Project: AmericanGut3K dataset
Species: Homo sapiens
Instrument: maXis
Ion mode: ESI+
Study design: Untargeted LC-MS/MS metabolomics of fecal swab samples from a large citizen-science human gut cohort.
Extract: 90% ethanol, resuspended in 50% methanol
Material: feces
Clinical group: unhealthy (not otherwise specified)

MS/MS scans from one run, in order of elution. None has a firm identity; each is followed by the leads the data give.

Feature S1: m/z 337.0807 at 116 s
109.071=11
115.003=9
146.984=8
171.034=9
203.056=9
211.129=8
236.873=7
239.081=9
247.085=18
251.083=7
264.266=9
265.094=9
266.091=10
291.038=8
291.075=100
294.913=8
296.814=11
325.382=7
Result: Mass differences fit CH2O2 to 291.075. Fragments with one fitting formula: 115.003 C4H3O4+.

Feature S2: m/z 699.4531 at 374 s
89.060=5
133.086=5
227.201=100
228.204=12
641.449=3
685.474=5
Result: Tentatively CCCCCCCCCCCC(=O)OCCOCCOCCOCCOCCOCCOCCOCCOCCOCCOCC(=O)O or a related isomer (C34H66O14, [M+H]+). Confidence 0.51.
Ranked candidates for C34H66O14 [M+H]+: CCCCCCCCCCCC(=O)OCCOCCOCCOCCOCCOCCOCCOCCOCCOCCOCC(=O)O 0.51 | other 0.49
Annotated peaks: 227.201 = C14H27O2+ | 89.060 = C4H9O2+

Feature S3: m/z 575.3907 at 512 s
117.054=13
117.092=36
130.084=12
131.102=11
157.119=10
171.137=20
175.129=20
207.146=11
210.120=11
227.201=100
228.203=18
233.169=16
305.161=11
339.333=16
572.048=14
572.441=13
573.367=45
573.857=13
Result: Fragments with one fitting formula: 117.092 C6H13O2+, 117.054 C5H9O3+.

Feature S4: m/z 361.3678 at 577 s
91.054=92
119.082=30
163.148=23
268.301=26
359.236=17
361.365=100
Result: Fragments with one fitting formula: 91.054 C7H7+. Often a marker: 91.054 (benzyl or tropylium); isomers are possible.
